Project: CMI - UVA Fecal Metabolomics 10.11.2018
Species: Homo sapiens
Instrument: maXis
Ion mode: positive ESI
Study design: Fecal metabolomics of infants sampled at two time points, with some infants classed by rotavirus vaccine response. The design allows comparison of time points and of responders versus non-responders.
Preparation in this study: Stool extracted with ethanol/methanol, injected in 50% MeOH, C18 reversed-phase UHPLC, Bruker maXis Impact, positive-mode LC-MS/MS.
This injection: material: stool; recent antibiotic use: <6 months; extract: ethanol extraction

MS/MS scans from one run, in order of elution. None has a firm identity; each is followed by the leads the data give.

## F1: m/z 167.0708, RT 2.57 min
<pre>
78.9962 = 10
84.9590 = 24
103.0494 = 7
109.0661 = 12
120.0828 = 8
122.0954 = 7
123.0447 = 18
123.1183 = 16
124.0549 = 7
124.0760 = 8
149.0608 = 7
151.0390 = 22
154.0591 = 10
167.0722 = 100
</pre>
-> Precursor loses H2O to 149.0608. By mass alone: 123.0447 C7H7O2+.

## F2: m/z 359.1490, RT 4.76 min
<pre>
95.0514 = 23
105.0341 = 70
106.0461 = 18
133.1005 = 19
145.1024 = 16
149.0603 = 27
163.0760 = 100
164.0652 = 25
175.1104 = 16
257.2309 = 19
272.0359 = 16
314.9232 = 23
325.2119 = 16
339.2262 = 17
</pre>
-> Best ion formula, uncertain: C20H23O6+. Another ion of the same compound would help confirm this.

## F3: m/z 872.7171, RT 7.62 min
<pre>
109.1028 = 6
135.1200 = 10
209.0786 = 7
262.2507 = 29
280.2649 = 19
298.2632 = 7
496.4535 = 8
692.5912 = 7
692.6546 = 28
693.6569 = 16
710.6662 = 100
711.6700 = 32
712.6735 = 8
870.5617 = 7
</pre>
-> Precursor loses C6H12O6 to 692.6546.
